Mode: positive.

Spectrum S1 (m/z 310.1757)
60.0449; 7 = C2H6NO+ / 60.0561; 10 / 70.0655; 98 = C4H8N+ / 72.0810; 13 = C4H10N+ / 83.0605; 12 = C4H7N2+ / 84.0445; 19 = C4H6NO+ / 84.0810; 55 = C5H10N+ / 86.0965; 16 = C5H12N+ / 87.0442; 8 = C4H7O2+ / 88.1122; 12 = C5H14N+ / 98.0601; 21 = C5H8NO+ / 102.0552; 8 = C4H8NO2+ / 110.0714; 10 = C5H8N3+ / 114.0663; 14 = C4H8N3O+ / 116.0708; 30 = C5H10NO2+ / 122.0712; 16 = C6H8N3+ / 126.0551; 22 = C6H8NO2+ / 129.1021; 9 = C6H13N2O+ / 130.0864; 14 = C6H12NO2+ / 136.0759; 26 = C8H10NO+ / 156.0769; 7 = C6H10N3O2+ / 165.0554; 8 = C9H9O3+ / 166.0612; 48 = C7H8N3O2+ / 167.1181; 7 = C9H15N2O+ / 178.0726; 26 = C9H10N2O2+• / 182.0812; 20 = C9H12NO3+ / 195.1126; 20 = C10H15N2O2+ / 206.0670; 17 / 212.0375; 16 / 213.1234; 100 = C10H17N2O3+ / 214.1268; 10 / 247.1058; 14 = C13H15N2O3+ / 292.1275; 20 / 293.1126; 15 / 293.1517; 7 = C15H21N2O4+ / 310.1754; 61 = precursor
Call: Tentatively Pro-Pro-Pro, O=C(O)C1CCCN1C(=O)C1CCCN1C(=O)C1CCCN1 or a related isomer (C15H23N3O4, [M+H]+). Class: Polypeptides. Confidence 0.68. RT 0.5 min.
Ranked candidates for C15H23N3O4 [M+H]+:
  Pro-Pro-Pro, O=C(O)C1CCCN1C(=O)C1CCCN1C(=O)C1CCCN1: 0.68
  none of these: 0.32

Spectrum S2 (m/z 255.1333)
56.0500; 4 = C3H6N+ / 70.0655; 9 = C4H8N+ / 72.0811; 4 = C4H10N+ / 83.0605; 6 = C4H7N2+ / 84.0809; 58 = C5H10N+ / 85.0286; 4 = C4H5O2+ / 86.0601; 5 = C4H8NO+ / 87.0441; 5 = C4H7O2+ / 97.0761; 7 = C5H9N2+ / 100.0758; 6 = C5H10NO+ / 101.0597; 17 = C5H9O2+ / 109.0761; 14 = C6H9N2+ / 110.0714; 12 / 114.0550; 39 = C5H8NO2+ / 114.0662; 6 / 118.0862; 43 = C5H12NO2+ / 124.0393; 17 = C6H6NO2+ / 126.0550; 35 = C6H8NO2+ / 127.0500; 5 = C5H7N2O2+ / 127.0867; 5 = C6H11N2O+ / 130.0862; 23 = C6H12NO2+ / 137.0458; 24 / 140.0816; 4 / 153.0659; 37 = C7H9N2O2+ / 155.0815; 100 = C7H11N2O2+ / 192.1006; 5 = C11H14NO2+ / 196.0717; 29 = C10H12O4+• / 197.0556; 14 = C8H9N2O4+ / 210.0872; 5 / 210.1122; 16 = C11H16NO3+ / 255.1333; 62 = precursor
Call: Ion formula probably C12H19N2O4+. Confidence 0.61. RT 0.3 min.
Ranked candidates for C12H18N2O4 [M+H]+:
  Pyridosine, Cc1cc(=O)c(O)cn1CCCCC(N)C(=O)O: 0.06
  CC1C(C#N)C(=O)C(O)CN1C(=O)OC(C)(C)C (in silico): 0.05
  none of these: 0.89

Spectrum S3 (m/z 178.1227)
58.0657; 21 = C3H8N+ / 59.0735; 2 / 70.0655; 2 = C4H8N+ / 84.0810; 3 = C5H10N+ / 91.0543; 12 = C7H7+ / 119.0492; 48 = C8H7O+ / 120.0526; 4 / 128.9508; 5 / 135.9454; 2 / 146.9615; 3 / 160.0758; 5 / 178.1227; 100 = precursor
Call: Tentatively trimethyl(phenacyl)azanium, C[N+](C)(C)CC(=O)c1ccccc1 or a related isomer (C11H16NO, [M]+). Confidence 0.51. RT 0.7 min.
Ranked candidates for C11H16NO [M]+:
  trimethyl(phenacyl)azanium, C[N+](C)(C)CC(=O)c1ccccc1: 0.43
  none of these: 0.57

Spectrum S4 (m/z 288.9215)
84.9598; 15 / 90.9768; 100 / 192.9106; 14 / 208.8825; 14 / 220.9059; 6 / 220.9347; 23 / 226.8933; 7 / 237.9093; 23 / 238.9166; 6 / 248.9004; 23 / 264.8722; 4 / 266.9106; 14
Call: Likely inorganic or metal-containing ion. Confidence 0.80. RT 0.1 min.

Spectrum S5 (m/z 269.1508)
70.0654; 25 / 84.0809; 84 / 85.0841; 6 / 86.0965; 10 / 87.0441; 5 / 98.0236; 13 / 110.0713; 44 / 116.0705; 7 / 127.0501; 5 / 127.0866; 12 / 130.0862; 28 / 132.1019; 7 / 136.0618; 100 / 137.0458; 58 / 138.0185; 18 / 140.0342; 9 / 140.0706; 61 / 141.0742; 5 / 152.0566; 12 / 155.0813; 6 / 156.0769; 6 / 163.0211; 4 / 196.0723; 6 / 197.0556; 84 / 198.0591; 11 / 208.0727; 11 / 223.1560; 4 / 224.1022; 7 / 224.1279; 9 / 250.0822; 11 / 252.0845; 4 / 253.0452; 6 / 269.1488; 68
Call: Low-mass fragments fit 140.0342 C6H6NO3+, 116.0705 C5H10NO2+, 98.0236 C4H4NO2+, 86.0965 C5H12N+, 84.0809 C5H10N+, 70.0654 C4H8N+. No confident formula. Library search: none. RT 0.4 min.

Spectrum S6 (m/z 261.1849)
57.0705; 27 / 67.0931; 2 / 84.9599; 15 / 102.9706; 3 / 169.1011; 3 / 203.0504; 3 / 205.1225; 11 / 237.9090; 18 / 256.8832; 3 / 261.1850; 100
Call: Ion formula probably C17H25O2+. A better scan would help confirm this. RT 0.1 min.

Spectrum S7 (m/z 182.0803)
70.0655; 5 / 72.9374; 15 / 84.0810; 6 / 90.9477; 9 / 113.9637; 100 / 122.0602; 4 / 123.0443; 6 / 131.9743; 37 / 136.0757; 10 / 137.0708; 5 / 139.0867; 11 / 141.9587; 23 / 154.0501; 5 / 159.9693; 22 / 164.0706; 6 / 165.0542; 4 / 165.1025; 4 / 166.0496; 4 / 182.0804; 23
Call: Ion formula probably C9H12NO3+. A better scan would help confirm this. Some main peaks are unassigned, so the spectrum may be mixed. RT 0.6 min.

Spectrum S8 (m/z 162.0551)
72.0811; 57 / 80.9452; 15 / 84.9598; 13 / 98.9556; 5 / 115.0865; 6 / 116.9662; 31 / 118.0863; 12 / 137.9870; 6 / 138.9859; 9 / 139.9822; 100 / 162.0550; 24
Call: Ion formula C9H8NO2+; adduct and structure open. A better scan would help confirm this. Some main peaks are unassigned, so the spectrum may be mixed. RT 0.7 min.

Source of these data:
Species: Mus musculus
Mass spectrometer: Q Exactive
Study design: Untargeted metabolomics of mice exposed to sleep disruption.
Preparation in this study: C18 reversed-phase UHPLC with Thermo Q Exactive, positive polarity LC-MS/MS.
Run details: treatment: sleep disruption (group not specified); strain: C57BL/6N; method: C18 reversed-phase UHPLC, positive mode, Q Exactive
Project: ONR MouseStudy
Accession: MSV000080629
